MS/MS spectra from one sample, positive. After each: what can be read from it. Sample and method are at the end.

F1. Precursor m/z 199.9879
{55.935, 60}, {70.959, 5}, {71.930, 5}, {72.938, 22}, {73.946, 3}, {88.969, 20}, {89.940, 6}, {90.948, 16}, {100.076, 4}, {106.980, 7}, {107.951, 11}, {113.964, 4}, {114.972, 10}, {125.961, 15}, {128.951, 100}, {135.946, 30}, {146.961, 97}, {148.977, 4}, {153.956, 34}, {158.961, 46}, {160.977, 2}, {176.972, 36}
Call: Likely inorganic or metal-containing ion. tR 169 s.

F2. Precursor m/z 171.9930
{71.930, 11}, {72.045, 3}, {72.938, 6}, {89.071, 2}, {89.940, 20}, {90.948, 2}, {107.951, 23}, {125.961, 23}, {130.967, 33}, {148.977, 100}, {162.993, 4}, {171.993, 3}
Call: Likely inorganic or metal-containing ion. tR 169 s.

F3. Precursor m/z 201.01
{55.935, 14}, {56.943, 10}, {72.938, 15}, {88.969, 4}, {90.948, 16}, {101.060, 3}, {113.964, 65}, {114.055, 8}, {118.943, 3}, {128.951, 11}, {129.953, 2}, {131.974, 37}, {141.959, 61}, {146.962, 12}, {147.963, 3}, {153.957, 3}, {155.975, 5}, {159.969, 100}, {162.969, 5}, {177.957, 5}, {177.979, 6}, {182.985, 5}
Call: Likely inorganic or metal-containing ion. tR 171 s.

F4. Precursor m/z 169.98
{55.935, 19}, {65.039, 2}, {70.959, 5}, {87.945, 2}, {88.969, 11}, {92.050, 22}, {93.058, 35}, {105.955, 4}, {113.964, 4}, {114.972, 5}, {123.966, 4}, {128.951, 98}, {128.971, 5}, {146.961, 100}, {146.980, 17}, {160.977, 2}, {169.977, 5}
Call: Likely inorganic or metal-containing ion. tR 172 s.

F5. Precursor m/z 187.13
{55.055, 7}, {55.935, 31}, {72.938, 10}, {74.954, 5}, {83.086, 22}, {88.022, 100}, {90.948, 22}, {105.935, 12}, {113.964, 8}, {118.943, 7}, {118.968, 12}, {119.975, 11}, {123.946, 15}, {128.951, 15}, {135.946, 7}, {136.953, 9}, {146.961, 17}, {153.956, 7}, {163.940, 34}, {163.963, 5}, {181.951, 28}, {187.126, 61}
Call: Likely inorganic or metal-containing ion. tR 173 s.

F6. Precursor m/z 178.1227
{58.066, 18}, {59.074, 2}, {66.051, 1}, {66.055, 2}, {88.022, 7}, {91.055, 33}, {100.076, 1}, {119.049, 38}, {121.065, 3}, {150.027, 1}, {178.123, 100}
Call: No confident formula. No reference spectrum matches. tR 176 s.

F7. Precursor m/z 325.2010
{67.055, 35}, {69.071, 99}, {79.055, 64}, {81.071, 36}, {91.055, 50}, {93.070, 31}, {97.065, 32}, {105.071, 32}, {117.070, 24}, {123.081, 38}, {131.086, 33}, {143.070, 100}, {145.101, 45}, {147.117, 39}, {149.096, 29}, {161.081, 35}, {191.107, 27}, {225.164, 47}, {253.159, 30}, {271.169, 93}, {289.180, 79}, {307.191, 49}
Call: No confident formula. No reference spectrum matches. tR 176 s.

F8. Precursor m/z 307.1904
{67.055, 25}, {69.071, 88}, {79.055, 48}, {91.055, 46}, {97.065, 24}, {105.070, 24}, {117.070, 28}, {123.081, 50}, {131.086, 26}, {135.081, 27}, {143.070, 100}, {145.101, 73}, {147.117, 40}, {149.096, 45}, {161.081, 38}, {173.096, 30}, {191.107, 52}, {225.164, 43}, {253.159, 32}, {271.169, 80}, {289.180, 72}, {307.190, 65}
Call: No confident formula. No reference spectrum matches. tR 176 s.

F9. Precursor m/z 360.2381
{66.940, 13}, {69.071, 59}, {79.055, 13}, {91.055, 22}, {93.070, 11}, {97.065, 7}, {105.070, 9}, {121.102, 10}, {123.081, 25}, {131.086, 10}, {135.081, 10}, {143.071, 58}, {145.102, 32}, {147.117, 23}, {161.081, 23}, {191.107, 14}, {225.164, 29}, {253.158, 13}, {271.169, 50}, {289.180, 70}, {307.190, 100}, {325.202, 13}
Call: No confident formula. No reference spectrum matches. tR 177 s.

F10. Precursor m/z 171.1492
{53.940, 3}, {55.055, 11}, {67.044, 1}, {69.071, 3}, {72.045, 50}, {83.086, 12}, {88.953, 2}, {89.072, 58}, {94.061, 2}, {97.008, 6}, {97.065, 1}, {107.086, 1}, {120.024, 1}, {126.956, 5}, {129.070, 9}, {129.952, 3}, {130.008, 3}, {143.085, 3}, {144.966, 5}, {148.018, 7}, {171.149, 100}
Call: No confident formula. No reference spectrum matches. tR 178 s.

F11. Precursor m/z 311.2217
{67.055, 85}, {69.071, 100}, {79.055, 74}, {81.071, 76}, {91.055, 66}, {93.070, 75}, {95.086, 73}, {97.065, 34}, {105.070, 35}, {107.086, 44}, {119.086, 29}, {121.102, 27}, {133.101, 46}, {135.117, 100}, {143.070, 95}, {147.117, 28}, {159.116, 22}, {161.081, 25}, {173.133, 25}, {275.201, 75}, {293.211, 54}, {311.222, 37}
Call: No confident formula. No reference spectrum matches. tR 179 s.

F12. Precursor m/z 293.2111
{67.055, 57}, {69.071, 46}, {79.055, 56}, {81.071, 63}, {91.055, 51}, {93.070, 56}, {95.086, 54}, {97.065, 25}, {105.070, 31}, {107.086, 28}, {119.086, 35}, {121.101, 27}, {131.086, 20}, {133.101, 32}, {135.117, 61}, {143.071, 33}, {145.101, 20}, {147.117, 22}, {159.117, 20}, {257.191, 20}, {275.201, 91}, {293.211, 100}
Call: No confident formula. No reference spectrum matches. tR 180 s.

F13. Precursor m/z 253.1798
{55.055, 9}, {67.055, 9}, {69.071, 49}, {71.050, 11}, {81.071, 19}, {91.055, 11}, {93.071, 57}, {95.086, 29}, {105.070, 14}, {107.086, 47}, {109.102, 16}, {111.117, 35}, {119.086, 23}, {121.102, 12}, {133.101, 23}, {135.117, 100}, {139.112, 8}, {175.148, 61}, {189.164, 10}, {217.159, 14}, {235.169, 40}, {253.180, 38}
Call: No confident formula. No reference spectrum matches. tR 181 s.

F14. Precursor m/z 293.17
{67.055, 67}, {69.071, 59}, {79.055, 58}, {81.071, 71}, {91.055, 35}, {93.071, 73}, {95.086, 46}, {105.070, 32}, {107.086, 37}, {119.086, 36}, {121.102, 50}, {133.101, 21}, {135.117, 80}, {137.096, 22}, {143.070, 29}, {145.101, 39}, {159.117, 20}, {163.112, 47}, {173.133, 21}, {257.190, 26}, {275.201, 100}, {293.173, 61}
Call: No confident formula. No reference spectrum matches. tR 182 s.

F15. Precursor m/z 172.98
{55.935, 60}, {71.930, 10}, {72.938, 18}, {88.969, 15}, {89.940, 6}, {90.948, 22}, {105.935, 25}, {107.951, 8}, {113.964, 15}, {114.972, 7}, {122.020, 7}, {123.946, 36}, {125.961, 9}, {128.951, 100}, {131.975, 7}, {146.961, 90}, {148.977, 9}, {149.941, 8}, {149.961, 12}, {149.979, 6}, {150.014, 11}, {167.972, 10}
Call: Likely inorganic or metal-containing ion. tR 183 s.

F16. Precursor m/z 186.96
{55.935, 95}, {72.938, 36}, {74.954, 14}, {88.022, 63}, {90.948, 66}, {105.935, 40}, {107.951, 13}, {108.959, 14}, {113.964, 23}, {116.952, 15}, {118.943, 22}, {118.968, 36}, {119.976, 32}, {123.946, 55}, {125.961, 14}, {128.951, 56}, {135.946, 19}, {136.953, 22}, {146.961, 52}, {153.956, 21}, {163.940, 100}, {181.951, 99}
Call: Likely inorganic or metal-containing ion. tR 186 s.

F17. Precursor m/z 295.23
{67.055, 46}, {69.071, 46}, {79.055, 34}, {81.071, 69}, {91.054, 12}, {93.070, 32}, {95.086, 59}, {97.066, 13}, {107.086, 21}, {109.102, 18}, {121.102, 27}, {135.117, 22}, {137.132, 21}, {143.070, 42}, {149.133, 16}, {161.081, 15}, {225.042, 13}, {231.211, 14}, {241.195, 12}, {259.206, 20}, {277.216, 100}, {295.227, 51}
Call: No confident formula. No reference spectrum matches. tR 186 s.

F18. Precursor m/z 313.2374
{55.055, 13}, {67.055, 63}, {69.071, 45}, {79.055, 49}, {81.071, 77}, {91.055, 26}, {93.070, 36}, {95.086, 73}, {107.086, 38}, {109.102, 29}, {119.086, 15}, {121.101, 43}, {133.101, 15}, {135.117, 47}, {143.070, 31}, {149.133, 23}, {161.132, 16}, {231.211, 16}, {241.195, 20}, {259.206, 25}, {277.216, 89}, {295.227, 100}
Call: No confident formula. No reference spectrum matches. tR 187 s.

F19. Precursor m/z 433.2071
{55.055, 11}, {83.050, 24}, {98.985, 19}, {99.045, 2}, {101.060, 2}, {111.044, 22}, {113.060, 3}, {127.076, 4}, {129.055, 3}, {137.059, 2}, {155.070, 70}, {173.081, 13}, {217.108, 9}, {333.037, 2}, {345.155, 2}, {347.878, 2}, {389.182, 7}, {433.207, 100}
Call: No confident formula. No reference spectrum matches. tR 189 s.

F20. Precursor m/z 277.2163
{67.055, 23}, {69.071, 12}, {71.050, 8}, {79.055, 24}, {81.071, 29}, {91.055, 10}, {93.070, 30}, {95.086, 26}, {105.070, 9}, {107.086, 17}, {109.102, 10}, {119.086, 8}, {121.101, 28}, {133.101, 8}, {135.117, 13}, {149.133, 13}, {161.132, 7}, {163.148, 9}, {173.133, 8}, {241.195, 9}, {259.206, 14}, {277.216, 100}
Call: No confident formula. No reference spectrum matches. tR 190 s.

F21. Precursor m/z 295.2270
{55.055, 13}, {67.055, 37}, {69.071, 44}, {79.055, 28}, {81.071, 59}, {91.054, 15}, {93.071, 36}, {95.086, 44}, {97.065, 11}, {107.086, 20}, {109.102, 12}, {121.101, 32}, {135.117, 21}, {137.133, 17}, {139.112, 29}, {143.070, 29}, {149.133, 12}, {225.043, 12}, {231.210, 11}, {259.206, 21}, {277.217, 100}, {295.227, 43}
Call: No confident formula. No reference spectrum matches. tR 190 s.

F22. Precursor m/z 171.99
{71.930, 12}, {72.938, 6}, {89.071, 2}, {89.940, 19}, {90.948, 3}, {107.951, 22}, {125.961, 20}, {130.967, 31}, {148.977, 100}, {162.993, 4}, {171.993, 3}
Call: Likely inorganic or metal-containing ion. tR 197 s.

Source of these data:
Organism: Cladosporium cladosporioides
MS platform: Q Exactive Plus
Preparation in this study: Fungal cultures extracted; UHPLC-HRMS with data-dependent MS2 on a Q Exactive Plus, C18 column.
Method: UHPLC-HRMS ddMS2 C18 Q Exactive Plus
Dataset: environmental fungi dataset 01
Accession: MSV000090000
